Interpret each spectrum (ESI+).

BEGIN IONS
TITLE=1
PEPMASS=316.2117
216.124 100 C10H18NO4+
316.214 92 C16H30NO5+ precursor
159.065 30 C7H11O4+
115.046 22
188.962 17
217.124 16 C14H17O2+ (C2H13NO3 lost)
238.089 13
185.005 12
270.263 11
160.065 11
176.092 10 C7H14NO4+
218.986 10
299.169 9
147.120 8
85.062 8
98.058 8 C5H8NO+
303.052 7
208.029 6
END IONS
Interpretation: Tentatively COC(=O)CCC(=O)OCCN1C(C)(C)CC(O)CC1(C)C (C16H29NO5, [M+H]+). Observed at 1.7 min.
Structure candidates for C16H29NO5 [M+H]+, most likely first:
  COC(=O)CCC(=O)OCCN1C(C)(C)CC(O)CC1(C)C 56%
  C=C(CC(=O)OC)OOCCN1C(C)(C)CC(O)CC1(C)C 8%
  other 36%

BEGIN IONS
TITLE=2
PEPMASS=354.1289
121.029 100 C7H5O2+
180.067 23 C9H10NO3+
129.065 20 C5H9N2O2+
147.076 18 C5H11N2O3+
275.958 11
71.073 8
219.075 7 C11H11N2O3+
135.925 7
234.110 6
117.063 6
127.048 6
181.072 5
221.089 5
206.044 5 C10H8NO4+
190.048 4
161.063 4
END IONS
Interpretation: Tentative composition C15H20N3O7+. Observed at 1.9 min.
Structure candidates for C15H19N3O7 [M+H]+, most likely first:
  NC(=O)CCC(NC(=O)C(CO)NC(=O)c1ccccc1O)C(=O)O (in silico) 13%
  other 87%

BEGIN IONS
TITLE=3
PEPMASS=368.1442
121.029 100 C7H5O2+
161.092 19 C6H13N2O3+
122.027 14
129.067 14 C5H9N2O2+
208.060 14 C10H10NO4+
248.115 11 C10H18NO6+
180.065 11 C9H10NO3+
162.102 10 C9H12N3+
93.038 8
290.114 8 C14H16N3O4+ (C2H6O3 lost)
332.127 7 C16H18N3O5+ (2 H2O lost)
212.101 7 C9H14N3O3+
70.065 7 C4H8N+
104.072 5 C4H10NO2+
181.071 5 C6H13O6+
230.054 4
END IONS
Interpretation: C16H22N3O7+; most likely C16H21N3O7 as [M+H]+. No structure assigned. Observed at 2.1 min.
Structure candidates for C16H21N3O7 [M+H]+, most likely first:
  Madurastatin G1, CC(NC(=O)C(CO)NC(=O)c1ccccc1O)C(=O)NCCC(=O)O 44%
  other 56%

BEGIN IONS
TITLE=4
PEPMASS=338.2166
81.070 100 C6H9+
123.118 51 C9H15+
85.027 30 C4H5O2+
141.129 13 C9H17O+
95.087 11 C7H11+
79.054 9 C6H7+
266.027 8
124.121 8
82.072 7
121.029 6 C7H5O2+
85.067 6
101.950 5
158.995 5
284.046 4
83.085 4 C6H11+
END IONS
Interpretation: Tentative composition C15H32NO7+. Observed at 2.2 min.

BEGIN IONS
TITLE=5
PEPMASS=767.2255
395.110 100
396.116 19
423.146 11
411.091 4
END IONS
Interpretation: Tentative composition C40H40NaO14+. Observed at 2.8 min.

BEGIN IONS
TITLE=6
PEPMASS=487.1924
161.061 100 C10H9O2+
443.204 42 C25H31O7+ (CO2 lost)
441.190 35 C25H29O7+ (CH2O2 lost)
95.013 23 C5H3O2+
133.065 19 C9H9O+
147.079 18 C10H11O+
425.195 18 C25H29O6+ (CH2O3 lost)
175.072 17
105.070 16 C8H9+
205.048 14 C11H9O4+
367.164 14
383.154 14
209.096 14 C15H13O+
189.100 12
171.078 12
234.057 10
341.137 10 C20H21O5+
131.083 10
79.015 9
319.172 9
408.171 9
123.078 9
365.132 9
149.057 9
195.115 9 C15H15+
145.099 8 C11H13+
424.184 8
469.205 8
END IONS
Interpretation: Tentative composition C26H31O9+. Observed at 3.0 min.
Structure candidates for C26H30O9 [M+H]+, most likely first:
  Rutaevin, CC1(C)OC2CC(=O)OCC23C1C(=O)C(O)C1(C)C3CCC2(C)C(c3ccoc3)OC(=O)C3OC321 32%
  CC1(C)OC(CC(=O)O)C23COC(C(=O)C4(C)C2CCC2(C)C(c5ccoc5)OC(=O)C5OC524)C13 10%
  other 58%

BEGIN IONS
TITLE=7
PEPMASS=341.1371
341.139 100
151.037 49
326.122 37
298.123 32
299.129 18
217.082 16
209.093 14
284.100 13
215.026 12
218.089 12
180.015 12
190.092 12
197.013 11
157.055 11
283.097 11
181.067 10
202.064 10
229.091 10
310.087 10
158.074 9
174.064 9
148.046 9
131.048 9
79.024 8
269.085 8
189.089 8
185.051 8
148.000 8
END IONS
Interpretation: C20H21O5+; most likely C20H20O5 as [M+H]+. No structure assigned. Some main peaks are unassigned, so the spectrum may be mixed. Observed at 3.5 min.

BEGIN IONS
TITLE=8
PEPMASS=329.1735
137.059 100 C8H9O2+
122.038 46
138.064 12
94.041 12
205.115 9
145.101 9 C11H13+
146.070 7
103.063 6
177.091 4 C11H13O2+
END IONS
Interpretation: C20H25O4+; most likely C20H24O4 as [M+H]+. No structure assigned. Observed at 3.5 min.
Structure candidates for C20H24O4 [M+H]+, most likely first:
  COc1cc(CCC(O)CC(=O)CCc2ccccc2)ccc1O 15%
  other 85%

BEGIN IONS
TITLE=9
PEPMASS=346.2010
137.060 100 C8H9O2+
205.125 17
173.097 12 C12H13O+
122.042 10
191.113 6
159.078 5
129.069 4 C10H9+
136.821 4
END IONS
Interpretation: Tentative composition C20H28NO4+. Observed at 3.6 min.

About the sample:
Instrument: Maxis II HD Bruker q-TOF
This injection: material: 2-hydroxy-4-(4-hydroxyphenyl)butanoic acid; run type: standard
Dataset: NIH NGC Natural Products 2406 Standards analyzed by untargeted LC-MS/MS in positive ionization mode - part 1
